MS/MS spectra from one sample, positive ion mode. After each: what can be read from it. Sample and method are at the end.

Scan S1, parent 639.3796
594.430 6
561.425 8
560.419 39
559.415 100 C29H60NaO8+ loss of SO3
556.461 15
555.469 7
539.431 6
538.431 6
515.388 12 C27H56NaO7+
291.215 5
257.248 5 C16H33O2+
146.091 5
122.014 5
101.017 6
-> Likely formula C29H60O11S ([M+Na]+, ion C29H60NaO11S+). A better scan would help confirm this. Retention 8.2 min.
Ranked candidates for C29H60O11S [M+Na]+: CCCCCCCCCCCCCCCOCCOCCOCCOCCOCCOCCOCCOS(=O)(=O)O (in silico) (14%) | something else (86%)

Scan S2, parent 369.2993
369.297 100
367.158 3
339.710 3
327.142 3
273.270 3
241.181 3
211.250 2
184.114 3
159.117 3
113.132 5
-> Tentative composition C22H41O4+. Retention 7.4 min.

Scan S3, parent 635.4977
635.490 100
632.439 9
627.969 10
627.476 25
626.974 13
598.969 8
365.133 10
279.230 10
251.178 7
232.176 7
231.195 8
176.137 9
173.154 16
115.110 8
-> Tentative composition C37H67N2O6+. Another ion of the same compound would help confirm this. Retention 8.9 min.

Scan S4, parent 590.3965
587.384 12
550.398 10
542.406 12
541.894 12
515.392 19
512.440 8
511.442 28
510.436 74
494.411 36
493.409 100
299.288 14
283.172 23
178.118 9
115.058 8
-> Tentative composition C27H60NO10S+. A better scan would help confirm this. Retention 8.2 min.

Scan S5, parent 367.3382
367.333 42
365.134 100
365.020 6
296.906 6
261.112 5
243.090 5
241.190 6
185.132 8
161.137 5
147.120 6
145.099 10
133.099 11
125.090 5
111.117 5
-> Tentative composition C27H43+. A better scan would help confirm this. Retention 8.0 min.

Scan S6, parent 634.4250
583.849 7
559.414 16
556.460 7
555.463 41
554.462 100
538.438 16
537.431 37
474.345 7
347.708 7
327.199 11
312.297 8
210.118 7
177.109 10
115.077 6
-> Tentative composition C29H64NO11S+. A better scan would help confirm this. Retention 8.2 min.

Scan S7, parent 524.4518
524.451 30 C28H62NO7+ (precursor)
509.434 5
508.428 34
507.423 100 C28H59O7+ loss of NH3
357.334 9
314.313 5
313.307 10
284.175 3
283.174 24 C12H27O7+
221.135 3
178.116 3
177.111 15
133.084 17
117.089 6 C6H13O2+
-> Tentatively CCCCCCCCCCCCCCCCOCCOCCOCCOCCOCCOCCO or a related isomer (C28H58O7, [M+NH4]+). Class: Organooxygen compounds. Retention 8.0 min.
Ranked candidates for C28H58O7 [M+NH4]+: CCCCCCCCCCCCCCCCOCCOCCOCCOCCOCCOCCO (51%) | something else (49%)

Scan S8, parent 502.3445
499.375 2
427.359 2
423.378 5
422.383 8
407.362 2
406.360 16
405.356 100 C23H49O5+ loss of H3NO3S
299.295 4
255.262 2
212.242 2
195.120 14
178.119 2
133.084 3
89.053 2
-> Tentatively CCCCCCCCCCCCCCCOCCOCCOCCOCCOS(=O)(=O)O or a related isomer (C23H48O8S, [M+NH4]+). Retention 8.0 min.
Ranked candidates for C23H48O8S [M+NH4]+: CCCCCCCCCCCCCCCOCCOCCOCCOCCOS(=O)(=O)O (52%) | something else (48%)

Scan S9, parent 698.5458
698.542 51 C36H76NO11+ (precursor)
696.996 14
681.511 13 C36H73O11+ loss of NH3
604.443 8
603.444 10 C33H63O9+ loss of C3H13NO2
575.392 7
559.415 7
312.297 23
311.294 100 C20H39O2+
302.203 6
233.170 7
215.142 9 C15H19O+
204.155 6
175.130 9 C9H19O3+
-> Tentatively CCCCCCCCCCCCCCCCCC(=O)OCCOCCOCCOCCOCCOCCOCCOCCOCCO or a related isomer (C36H72O11, [M+NH4]+). A better scan would help confirm this. Retention 8.2 min.
Ranked candidates for C36H72O11 [M+NH4]+: CCCCCCCCCCCCCCCCCC(=O)OCCOCCOCCOCCOCCOCCOCCOCCOCCO (62%) | something else (38%)

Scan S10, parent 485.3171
483.207 6
482.363 7
407.364 7
406.362 24
405.358 100 C23H49O5+ loss of SO3
405.309 6
370.292 6
311.293 12 C20H39O2+
299.290 14 C19H39O2+
281.237 7
195.120 45
133.082 11
130.085 6
103.070 7
-> Tentative composition C23H49O8S+. Another ion of the same compound would help confirm this. Retention 8.0 min.

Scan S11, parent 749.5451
749.539 100 C38H78NaO12+ (precursor)
746.590 22
745.588 14
743.062 13
347.280 15 C19H39O5+
298.738 15
269.718 24
233.175 14 C12H25O4+
231.192 31 C13H27O3+
214.153 18
175.128 18
173.151 32 C10H21O2+
117.091 15 C6H13O2+
115.112 19 C7H15O+
-> Likely formula C38H78O12 ([M+Na]+, ion C38H78NaO12+). Another ion of the same compound would help confirm this. Retention 7.9 min.

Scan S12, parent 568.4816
568.475 86 C30H66NO8+ (precursor)
552.453 33
551.451 100 C30H63O8+ loss of NH3
357.335 24
327.198 16 C14H31O8+
313.314 15
311.295 15 C20H39O2+
283.175 9 C12H27O7+
269.285 10 C18H37O+
265.166 14
225.248 12
221.135 11 C10H21O5+
177.111 10
133.086 15
-> Tentative composition C30H66NO8+. A better scan would help confirm this. Retention 7.9 min.
Ranked candidates for C30H62O8 [M+NH4]+: CCCCCCCCCCCCCCCCOCCOCCOCCOCCOCCOCCOCCO (29%) | something else (71%)

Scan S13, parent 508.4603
508.456 16 C28H62NO6+ (precursor)
493.436 11
492.431 35
491.430 100 C28H59O6+ loss of NH3
491.372 10
385.367 13
261.906 8
239.147 19 C10H23O6+
211.154 8
205.082 9
183.206 8
177.107 13
151.147 9 C11H19+
133.084 19
-> Likely formula C28H58O6 ([M+NH4]+, ion C28H62NO6+). A better scan would help confirm this. Retention 8.6 min.
Ranked candidates for C28H58O6 [M+NH4]+: 2-[2-[2-[2-(2-octadecoxyethoxy)ethoxy]ethoxy]ethoxy]ethanol, CCCCCCCCCCCCCCCCCCOCCOCCOCCOCCOCCO (36%) | something else (64%)

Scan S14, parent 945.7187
573.303 12
347.278 16 C19H39O5+
291.214 7 C15H31O5+
289.237 24 C16H33O4+
233.172 17 C12H25O4+
232.198 13
231.193 68 C13H27O3+
175.130 15 C9H19O3+
174.156 9
173.152 100 C10H21O2+
159.138 10 C9H19O2+
117.089 7 C6H13O2+
115.110 30 C7H15O+
115.073 8
-> Tentative composition C49H101O16+. Retention 8.0 min.
Ranked candidates for C49H100O16 [M+H]+: CCCCOC(C)COC(C)COC(C)COC(C)COC(C)COC(C)COC(C)COC(C)COC(C)COC(C)COC(C)COC(C)COC(C)COC(C)COC(C)CO (11%) | CCCCOCC(C)OCC(C)OCC(C)OCC(C)OCC(C)OCC(C)OCC(C)OCC(C)OCC(C)OCC(C)OCC(C)OCC(C)OCC(C)OCC(C)OCC(C)O (in silico) (7%) | CC(C)COC(C)COC(C)COC(C)COC(C)COC(C)COC(C)COC(C)COC(C)COC(C)COC(C)COC(C)COC(C)COC(C)COC(C)COC(C)CO (6%) | something else (76%)

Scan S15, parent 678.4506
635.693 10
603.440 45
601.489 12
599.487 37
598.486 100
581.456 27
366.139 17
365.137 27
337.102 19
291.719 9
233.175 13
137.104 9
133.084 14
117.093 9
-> Tentative composition C31H68NO12S+. Another ion of the same compound would help confirm this. Retention 8.2 min.

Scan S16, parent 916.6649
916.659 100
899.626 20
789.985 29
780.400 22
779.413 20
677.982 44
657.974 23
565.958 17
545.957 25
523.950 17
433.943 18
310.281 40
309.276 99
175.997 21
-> Tentative composition C50H95NO11P+. Another ion of the same compound would help confirm this. Retention 7.6 min.

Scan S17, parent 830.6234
830.616 100 C42H88NO14+ (precursor)
814.584 8 C41H84NO14+ loss of CH4
813.585 17 C42H85O14+ loss of NH3
809.553 4
455.319 5 C22H47O9+
313.299 8
312.297 18
311.294 99 C20H39O2+
245.937 4
235.170 4 C15H23O2+
195.080 4 C14H11O+
161.961 5
134.091 4
115.111 7 C7H15O+
-> Tentatively CCCCCCCCCCCCCCCCCC(=O)OCCOCCOCCOCCOCCOCCOCCOCCOCCOCCOCCOCCO or a related isomer (C42H84O14, [M+NH4]+). A better scan would help confirm this. Retention 8.1 min.
Ranked candidates for C42H84O14 [M+NH4]+: CCCCCCCCCCCCCCCCCC(=O)OCCOCCOCCOCCOCCOCCOCCOCCOCCOCCOCCOCCO (64%) | something else (36%)

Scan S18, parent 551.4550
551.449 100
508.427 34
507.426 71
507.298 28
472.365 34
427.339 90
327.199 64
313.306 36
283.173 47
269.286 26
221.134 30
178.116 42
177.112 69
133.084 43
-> The ion is C30H63O8+. A better scan would help confirm this. Retention 8.0 min.

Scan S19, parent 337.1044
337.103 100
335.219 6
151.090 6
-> Tentative composition C20H17O5+. May be an in-source fragment. Retention 8.6 min.

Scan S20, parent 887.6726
485.241 11
405.318 10 C22H45O6+
349.261 10
347.276 13 C19H39O5+
290.236 10
289.239 32 C16H33O4+
250.208 11
249.210 14
232.196 18
231.192 87 C13H27O3+
174.153 21
173.152 100 C10H21O2+
117.090 17 C6H13O2+
115.111 28 C7H15O+
-> Tentative composition C46H95O15+. Retention 7.8 min.
Ranked candidates for C46H94O15 [M+H]+: CCCCOCC(C)OCC(C)OCC(C)OCC(C)OCC(C)OCC(C)OCC(C)OCC(C)OCC(C)OCC(C)OCC(C)OCC(C)OCC(C)OCC(C)O (32%) | CCCCOC(C)COC(C)COC(C)COC(C)COC(C)COC(C)COC(C)COC(C)COC(C)COC(C)COC(C)COC(C)COC(C)COC(C)CO (27%) | something else (41%)

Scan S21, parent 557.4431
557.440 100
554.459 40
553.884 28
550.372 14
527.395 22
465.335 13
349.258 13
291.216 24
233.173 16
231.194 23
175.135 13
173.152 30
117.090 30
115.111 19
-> Tentative composition C30H62NaO7+. Another ion of the same compound would help confirm this. Retention 8.6 min.

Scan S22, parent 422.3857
407.359 9
406.360 36
405.356 100 C23H49O5+ loss of NH3
381.196 5
340.289 10
339.284 8
299.296 9
203.159 5
195.121 53 C8H19O5+
177.110 16
173.153 6 C10H21O2+
151.094 5 C6H15O4+
137.104 5
133.085 16
-> Tentative composition C23H52NO5+. A better scan would help confirm this. Retention 7.7 min.
Ranked candidates for C23H48O5 [M+NH4]+: 2-[2-[2-(2-pentadecoxyethoxy)ethoxy]ethoxy]ethanol, CCCCCCCCCCCCCCCOCCOCCOCCOCCO (24%) | something else (76%)

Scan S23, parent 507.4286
507.424 37 C28H59O7+ (precursor)
463.402 20 C26H55O6+ loss of C2H4O
429.349 7
428.344 22
427.338 100 C25H47O5+ loss of C3H12O2
405.351 7 C23H49O5+
357.332 8 C22H45O3+
313.307 10 C20H41O2+
311.291 10
283.174 26 C12H27O7+
177.111 22
155.178 8 C11H23+
133.084 31
113.132 8 C8H17+
-> Tentative composition C28H59O7+. Retention 8.0 min.
Ranked candidates for C28H58O7 [M+H]+: CCCCCCCCCCCCCCCCOCCOCCOCCOCCOCCOCCO (37%) | something else (63%)

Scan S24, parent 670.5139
670.508 46 C34H72NO11+ (precursor)
654.487 13
653.486 20 C34H69O11+ loss of NH3
590.433 7
589.427 37 C32H61O9+ loss of C2H11NO2
545.401 3
415.341 3
309.185 3
285.269 4
284.264 21
283.261 100 C18H35O2+
177.115 3
133.085 3
109.102 4
-> Tentatively CCCCCCCCCCCCCCCC(=O)OCCOCCOCCOCCOCCOCCOCCOCCOCCO or a related isomer (C34H68O11, [M+NH4]+). A better scan would help confirm this. Retention 7.6 min.
Ranked candidates for C34H68O11 [M+NH4]+: CCCCCCCCCCCCCCCC(=O)OCCOCCOCCOCCOCCOCCOCCOCCOCCO (55%) | something else (45%)

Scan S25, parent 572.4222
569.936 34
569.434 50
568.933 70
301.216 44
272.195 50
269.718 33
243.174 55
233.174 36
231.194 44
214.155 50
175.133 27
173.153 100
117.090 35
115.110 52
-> Tentative composition C32H59O8+. What was isolated is the M+1 isotope of that ion. Retention 8.8 min.

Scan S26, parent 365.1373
365.134 100 C20H22NaO5+ (precursor)
347.304 3
267.258 3
243.098 3
209.122 4
159.875 4
151.095 11 C6H15O4+
149.132 3 C11H17+
-> Tentatively Di(propylene glycol) dibenzoate, CC(COCC(C)OC(=O)c1ccccc1)OC(=O)c1ccccc1 (C20H22O5, [M+Na]+). Class: Benzene and substituted derivatives. Another ion of the same compound would help confirm this. Retention 7.5 min.

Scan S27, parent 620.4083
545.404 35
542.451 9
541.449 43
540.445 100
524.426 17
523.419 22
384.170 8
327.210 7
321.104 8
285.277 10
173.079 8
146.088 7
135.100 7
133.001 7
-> Tentative composition C28H62NO11S+. Another ion of the same compound would help confirm this. Retention 7.5 min.

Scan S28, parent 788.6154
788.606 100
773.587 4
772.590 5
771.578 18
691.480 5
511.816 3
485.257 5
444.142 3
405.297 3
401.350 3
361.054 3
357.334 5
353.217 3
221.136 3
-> Tentative composition C40H86NO13+. A better scan would help confirm this. Retention 7.9 min.

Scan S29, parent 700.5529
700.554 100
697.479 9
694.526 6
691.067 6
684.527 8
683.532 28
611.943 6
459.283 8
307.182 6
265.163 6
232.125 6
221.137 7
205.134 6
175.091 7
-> Tentative composition C36H78NO11+. A better scan would help confirm this. Retention 7.9 min.

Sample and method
Source: Homo sapiens
Instrument: maXis
Study design: Skin swabs from two human subjects were collected over a grid of body sites and time points to map molecules across the skin surface. Beauty products, chemical standards, cosmetic ingredients, human cells and microbe extracts were run as references for molecular networking.
This injection: material: skin swab
Study: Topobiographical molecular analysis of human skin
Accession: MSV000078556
